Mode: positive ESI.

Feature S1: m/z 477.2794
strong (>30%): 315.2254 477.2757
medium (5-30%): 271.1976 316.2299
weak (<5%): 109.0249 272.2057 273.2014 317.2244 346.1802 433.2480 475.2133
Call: Candidate ion formulas, none certain: C26H41N2O4S+ (score 0.16, explains 95%). Mass differences fit C6H10O5 to 315.2254. tR 489 s.

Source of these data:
Sample origin: Bacillus velezensis
MS platform: micrOTOF-Q II
Preparation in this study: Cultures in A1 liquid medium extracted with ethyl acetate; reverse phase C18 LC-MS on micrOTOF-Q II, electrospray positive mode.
Insecticidal activity class: C
Extract: ethyl acetate
Material: bacterial culture extract
Medium: A1 liquid medium
Method: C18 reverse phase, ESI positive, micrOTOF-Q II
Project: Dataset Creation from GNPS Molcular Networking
